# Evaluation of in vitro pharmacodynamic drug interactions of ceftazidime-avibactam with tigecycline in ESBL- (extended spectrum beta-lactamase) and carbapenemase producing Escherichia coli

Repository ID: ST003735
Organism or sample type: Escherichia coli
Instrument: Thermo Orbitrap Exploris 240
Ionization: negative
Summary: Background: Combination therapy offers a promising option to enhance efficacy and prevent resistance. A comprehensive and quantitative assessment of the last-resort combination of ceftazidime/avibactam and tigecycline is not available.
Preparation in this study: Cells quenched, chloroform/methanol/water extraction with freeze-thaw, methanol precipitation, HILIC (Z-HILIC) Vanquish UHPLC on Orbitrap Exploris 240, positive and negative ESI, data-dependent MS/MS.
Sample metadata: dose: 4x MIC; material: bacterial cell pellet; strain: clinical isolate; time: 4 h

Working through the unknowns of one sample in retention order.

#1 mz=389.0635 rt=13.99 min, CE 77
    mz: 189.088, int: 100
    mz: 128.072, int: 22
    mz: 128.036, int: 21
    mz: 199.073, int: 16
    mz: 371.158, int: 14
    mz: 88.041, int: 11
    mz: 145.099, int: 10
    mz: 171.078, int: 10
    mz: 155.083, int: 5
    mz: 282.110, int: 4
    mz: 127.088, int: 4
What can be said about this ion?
Candidate ion formulas, none certain: C17H13N2O9- 0.58. Top candidate: [M-H]- of C17H14N2O9. Under C17H13N2O9-: main product ions: 128.036 C5H6NO3-, 88.041 C3H6NO2-. The spectrum may be mixed.

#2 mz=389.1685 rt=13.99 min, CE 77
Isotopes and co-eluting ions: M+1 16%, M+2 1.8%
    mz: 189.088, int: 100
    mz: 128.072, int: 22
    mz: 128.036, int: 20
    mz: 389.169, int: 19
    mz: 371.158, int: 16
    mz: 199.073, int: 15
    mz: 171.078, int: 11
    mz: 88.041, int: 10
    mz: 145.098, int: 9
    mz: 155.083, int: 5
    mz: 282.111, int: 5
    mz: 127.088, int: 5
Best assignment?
[M-H]- of C15H26N4O8; probably alanyl-gamma-glutamyl-meso-diaminopimelic acid, CC(N)C(=O)NC(CCC(=O)NC(CCCC(N)C(=O)O)C(=O)O)C(=O)O or a near isomer. (p = 0.74).
Annotated peaks: 389.169 = C15H25N4O8- precursor; 371.158 = C15H23N4O7- (H2O lost); 199.073 = C8H11N2O4-; 189.088 = C7H13N2O4-; 171.078 = C7H11N2O3-; 155.083 = C7H11N2O2-; 145.098 = C6H13N2O2-; 128.072 = C6H10NO2-; 128.036 = C5H6NO3-; 127.088 = C6H11N2O-; 88.041 = C3H6NO2-
Chance of each structure for C15H26N4O8 [M-H]-: alanyl-gamma-glutamyl-meso-diaminopimelic acid, CC(N)C(=O)NC(CCC(=O)NC(CCCC(N)C(=O)O)C(=O)O)C(=O)O (0.74); CC(N)C(=O)NC(CCC(=O)O)C(=O)NC(CCCC(N)C(=O)O)C(=O)O (0.05); none of these (0.21)

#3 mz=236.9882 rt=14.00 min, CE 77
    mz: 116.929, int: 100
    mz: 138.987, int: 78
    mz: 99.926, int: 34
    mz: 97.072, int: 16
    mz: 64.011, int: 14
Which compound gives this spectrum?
Likely inorganic or metal-containing ion. (p = 0.80)
